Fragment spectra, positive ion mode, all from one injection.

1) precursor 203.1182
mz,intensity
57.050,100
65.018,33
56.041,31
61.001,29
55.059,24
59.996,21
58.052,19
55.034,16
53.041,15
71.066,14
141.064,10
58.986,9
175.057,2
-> Ion formula probably C12H15N2O+. A better scan would help confirm this. Much of the strong signal is not assigned to this ion. Elutes at 1.3 min.

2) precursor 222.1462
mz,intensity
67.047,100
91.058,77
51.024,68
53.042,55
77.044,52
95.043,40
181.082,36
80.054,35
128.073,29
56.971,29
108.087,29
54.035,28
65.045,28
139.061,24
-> Ion formula C13H20NO2+; adduct and structure open. A better scan would help confirm this. Much of the strong signal is not assigned to this ion. Elutes at 1.3 min.

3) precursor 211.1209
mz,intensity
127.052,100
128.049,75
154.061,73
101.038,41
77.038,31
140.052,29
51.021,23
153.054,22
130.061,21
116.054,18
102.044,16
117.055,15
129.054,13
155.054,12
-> Ion formula probably C14H15N2+. A better scan would help confirm this. Much of the strong signal is not assigned to this ion. Elutes at 1.4 min.

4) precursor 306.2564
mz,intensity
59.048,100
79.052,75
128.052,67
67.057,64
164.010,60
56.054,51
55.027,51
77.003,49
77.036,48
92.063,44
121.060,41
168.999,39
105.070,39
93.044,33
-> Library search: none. No formula scored well. Fragments with one fitting formula: 105.070 C8H9+, 59.048 C3H7O+. Elutes at 1.5 min.

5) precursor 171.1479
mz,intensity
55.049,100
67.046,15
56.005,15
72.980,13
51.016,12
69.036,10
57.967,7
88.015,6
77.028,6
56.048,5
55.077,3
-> Ion formula C9H19N2O+; adduct and structure open. A better scan would help confirm this. Much of the strong signal is not assigned to this ion. Elutes at 1.6 min.

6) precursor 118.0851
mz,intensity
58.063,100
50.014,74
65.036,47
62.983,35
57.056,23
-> Ion formula probably C5H12NO2+. Much of the strong signal is not assigned to this ion. Elutes at 1.6 min.

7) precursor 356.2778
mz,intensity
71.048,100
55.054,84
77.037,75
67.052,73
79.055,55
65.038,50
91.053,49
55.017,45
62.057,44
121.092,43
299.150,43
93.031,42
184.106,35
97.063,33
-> Ion formula probably C20H38NO4+. Much of the strong signal is not assigned to this ion. Elutes at 1.7 min.

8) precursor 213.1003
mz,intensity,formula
51.022,100,C4H3+
77.039,47,C6H5+
89.038,34,C7H5+
80.048,30,C5H6N+
65.038,29,C5H5+
139.053,26,C11H7+ (loss of C2H6N2O)
140.045,25,
166.064,23,C12H8N+ (loss of CH5NO)
127.053,21,C10H7+ (loss of C3H6N2O)
140.055,21,
115.051,17,
128.055,17,
165.054,16,
74.013,13,
-> Likely formula C13H12N2O ([M+H]+, ion C13H13N2O+). A better scan would help confirm this. Elutes at 1.7 min.
Chance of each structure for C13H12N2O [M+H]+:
(4-phenyldiazenylphenyl)methanol, OCc1ccc(N=Nc2ccccc2)cc1: 7%
2-methyl-4-phenyldiazenylphenol, Cc1cc(N=Nc2ccccc2)ccc1O: 7%
something else: 86%

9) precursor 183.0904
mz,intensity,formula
127.050,100,
51.022,96,C4H3+
63.023,83,C5H3+
77.038,79,C6H5+
89.038,64,C7H5+ (loss of C5H6N2)
65.038,63,C5H5+
75.023,61,
64.016,44,
115.051,43,
53.038,42,C4H5+
153.053,40,
74.014,36,
138.037,34,
113.038,28,C9H5+ (loss of C3H6N2)
-> Likely formula C12H10N2 ([M+H]+, ion C12H11N2+). Elutes at 1.8 min.
Chance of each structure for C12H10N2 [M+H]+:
5,10-dihydrophenazine, c1ccc2c(c1)Nc1ccccc1N2: 7%
9H-carbazol-3-amine, Nc1ccc2[nH]c3ccccc3c2c1: 5%
something else: 88%

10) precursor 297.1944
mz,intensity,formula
77.037,100,C6H5+
65.038,42,C5H5+
80.049,40,C5H6N+
166.062,39,
91.053,39,C7H7+
168.075,37,
167.072,25,
183.086,24,
92.053,21,
178.065,19,
151.051,18,
107.059,15,C6H7N2+
179.069,13,
130.063,13,C9H8N+
-> Likely formula C19H24N2O ([M+H]+, ion C19H25N2O+). Elutes at 1.8 min.

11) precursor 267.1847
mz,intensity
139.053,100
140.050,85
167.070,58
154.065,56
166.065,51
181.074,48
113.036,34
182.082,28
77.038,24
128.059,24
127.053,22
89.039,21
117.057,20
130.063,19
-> Reads as calcium adduct ion (CaC14H29NO+). Elutes at 1.8 min.

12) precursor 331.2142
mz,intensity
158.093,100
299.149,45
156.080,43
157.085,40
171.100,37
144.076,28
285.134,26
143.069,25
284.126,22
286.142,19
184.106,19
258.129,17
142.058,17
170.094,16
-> Ion formula probably C23H27N2+. A better scan would help confirm this. Much of the strong signal is not assigned to this ion. Elutes at 1.9 min.

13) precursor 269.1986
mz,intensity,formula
107.059,100,C6H7N2+
167.071,78,
80.048,73,C5H6N+
93.055,47,
166.061,36,
118.064,35,C8H8N+
92.054,33,
65.039,32,C5H5+
77.037,30,C6H5+ phenyl
168.077,25,
66.047,24,
169.081,21,
128.056,20,
130.065,18,C9H8N+
-> Likely 6PPD, CC(C)CC(C)Nc1ccc(Nc2ccccc2)cc1 (C18H24N2, [M+H]+). Class: Organonitrogen compounds. Elutes at 1.9 min.
Chance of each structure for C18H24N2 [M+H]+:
6PPD, CC(C)CC(C)Nc1ccc(Nc2ccccc2)cc1: 85%
4-N-hexan-2-yl-1-N-phenylbenzene-1,4-diamine, CCCCC(C)Nc1ccc(Nc2ccccc2)cc1: 4%
something else: 11%

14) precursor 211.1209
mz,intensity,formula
65.038,100,C5H5+
139.053,97,C11H7+ (loss of C3H8N2)
51.022,79,C4H3+
77.038,74,C6H5+
91.053,68,C7H7+
167.073,47,
140.049,39,C10H6N+ (loss of C4H9N)
118.063,35,C8H8N+ (loss of C6H7N)
115.053,33,C9H7+ (loss of C5H8N2)
66.045,33,
89.036,26,
166.063,24,
63.021,24,C5H3+
114.045,21,
-> Likely formula C14H14N2 ([M+H]+, ion C14H15N2+). Elutes at 1.9 min.
Chance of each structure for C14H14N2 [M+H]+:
N,N-diphenylaziridin-1-amine, c1ccc(N(c2ccccc2)N2CC2)cc1: 7%
2-ethenyl-1,1-diphenylhydrazine, C=CNN(c1ccccc1)c1ccccc1: 5%
something else: 88%

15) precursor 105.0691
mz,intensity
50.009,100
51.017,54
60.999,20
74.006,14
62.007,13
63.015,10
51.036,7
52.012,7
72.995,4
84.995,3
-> Ion formula C8H9+; adduct and structure open. Much of the strong signal is not assigned to this ion. Elutes at 1.9 min.

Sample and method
Sample origin: Antarctic bacteria
Mass spectrometer: Agilent QTOF
Preparation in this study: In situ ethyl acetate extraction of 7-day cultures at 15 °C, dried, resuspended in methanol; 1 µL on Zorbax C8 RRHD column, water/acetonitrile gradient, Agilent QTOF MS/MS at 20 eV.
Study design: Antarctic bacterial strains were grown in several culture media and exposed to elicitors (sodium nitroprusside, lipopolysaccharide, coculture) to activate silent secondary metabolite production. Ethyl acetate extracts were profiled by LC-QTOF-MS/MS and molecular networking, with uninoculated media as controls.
Sample: treatment: lipopolysaccharide (LPS); medium: ISP4
Data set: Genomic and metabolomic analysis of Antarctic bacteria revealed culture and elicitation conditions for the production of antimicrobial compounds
Tags: Metabolome, Antarctic, Bacteria
Accession: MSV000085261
